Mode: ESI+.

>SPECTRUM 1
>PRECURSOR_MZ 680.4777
[383.1396, 2]
[439.2016, 6] (C26H32O4P+)
[495.2645, 21] (C30H40O4P+)
[551.3271, 25] (C34H48O4P+)
[607.3889, 36] (C38H56O4P+)
[663.4510, 100] (C42H64O4P+)
[680.4774, 13] (precursor)
ID: Likely Tris(2,4-di-tert-butylphenyl)phosphate, CC(C)(C)c1ccc(OP(=O)(Oc2ccc(C(C)(C)C)cc2C(C)(C)C)Oc2ccc(C(C)(C)C)cc2C(C)(C)C)c(C(C)(C)C)c1 or a close isomer (C42H63O4P, [M+NH4]+). Class: Organic phosphoric acids and derivatives. Estimated probability 0.78. RT 7.6 min.
Candidates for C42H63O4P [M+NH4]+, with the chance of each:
  Tris(2,4-di-tert-butylphenyl)phosphate, CC(C)(C)c1ccc(OP(=O)(Oc2ccc(C(C)(C)C)cc2C(C)(C)C)Oc2ccc(C(C)(C)C)cc2C(C)(C)C)c(C(C)(C)C)c1 0.36
  tris(3,5-ditert-butylphenyl) phosphate, CC(C)(C)c1cc(OP(=O)(Oc2cc(C(C)(C)C)cc(C(C)(C)C)c2)Oc2cc(C(C)(C)C)cc(C(C)(C)C)c2)cc(C(C)(C)C)c1 0.04
  none of these 0.60

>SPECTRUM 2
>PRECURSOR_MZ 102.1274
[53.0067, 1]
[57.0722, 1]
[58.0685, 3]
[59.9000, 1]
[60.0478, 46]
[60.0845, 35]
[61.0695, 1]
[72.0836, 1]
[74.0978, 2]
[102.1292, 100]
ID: Ion formula probably C6H16N+. RT 7.7 min.

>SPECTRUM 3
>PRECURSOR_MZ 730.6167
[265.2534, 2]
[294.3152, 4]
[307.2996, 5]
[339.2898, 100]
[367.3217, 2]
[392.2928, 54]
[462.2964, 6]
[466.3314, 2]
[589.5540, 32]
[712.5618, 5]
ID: Tentative formulas, best first: C42H84NO8+ 0.82. Top candidate: [M+H]+ of C42H83NO8. If C42H84NO8+: main product ions: 589.5540 C39H73O3+, 339.2898 C21H39O3+, 307.2996 C21H39O+. RT 7.7 min.

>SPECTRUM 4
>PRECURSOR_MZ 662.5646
[289.2526, 5] (C20H33O+)
[337.2764, 9]
[339.2889, 35] (C21H39O3+)
[363.2891, 26] (C23H39O3+)
[365.3074, 9] (C23H41O3+)
[625.5223, 3]
[627.5278, 100]
[644.5970, 4]
[645.5444, 52] (C41H73O5+)
[662.5696, 70] (precursor)
ID: Ion formula C41H76NO5+; adduct and structure open. Class: Glycerolipids. Estimated probability 0.99. RT 7.8 min.

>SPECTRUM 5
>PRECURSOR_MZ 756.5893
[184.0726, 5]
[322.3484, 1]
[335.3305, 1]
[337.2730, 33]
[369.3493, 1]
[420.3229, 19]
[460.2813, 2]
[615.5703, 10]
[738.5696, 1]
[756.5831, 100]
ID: Mass differences fit C2H8NO4P to 615.5703. Tentative formulas, best first: C43H83NO7P+ 0.75. Top candidate: [M+H]+ of C43H82NO7P. If C43H83NO7P+: peaks explained: 615.5703 C41H75O3+, 460.2813 C23H43NO6P+, 420.3229 C22H47NO4P+, 337.2730 C21H37O3+, 335.3305 C23H43O+, 322.3484 C22H44N+, 184.0726 C5H15NO4P+. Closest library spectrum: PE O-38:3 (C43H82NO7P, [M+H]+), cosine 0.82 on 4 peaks; too weak to name it. RT 7.9 min.

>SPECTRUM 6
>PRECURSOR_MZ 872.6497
[184.0723, 5] (C9H12O4+•)
[185.0775, 1]
[667.5988, 1]
[689.5820, 5]
[813.5735, 21] (C47H83NaO7P+)
[813.6809, 2]
[814.6828, 27]
[869.8660, 1]
[872.6470, 100] (precursor)
ID: Ion formula C50H92NNaO7P+; adduct and structure open. Class: Glycerophospholipids. Estimated probability 0.96. RT 8.0 min.

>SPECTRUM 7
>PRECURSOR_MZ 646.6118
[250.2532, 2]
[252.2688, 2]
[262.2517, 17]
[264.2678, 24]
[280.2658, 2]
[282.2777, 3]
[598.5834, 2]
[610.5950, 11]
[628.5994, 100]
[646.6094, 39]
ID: Ion formula C42H80NO3+; adduct and structure open. A better scan would help confirm this. RT 8.1 min.

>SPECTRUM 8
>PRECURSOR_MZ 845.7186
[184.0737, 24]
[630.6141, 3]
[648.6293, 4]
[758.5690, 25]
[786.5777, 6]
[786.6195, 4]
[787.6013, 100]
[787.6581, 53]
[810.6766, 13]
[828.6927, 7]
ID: Ion formula C48H97N2O9+; adduct and structure open. A better scan would help confirm this. RT 8.2 min.

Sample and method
Sample metadata: run type: pooled QC
Title: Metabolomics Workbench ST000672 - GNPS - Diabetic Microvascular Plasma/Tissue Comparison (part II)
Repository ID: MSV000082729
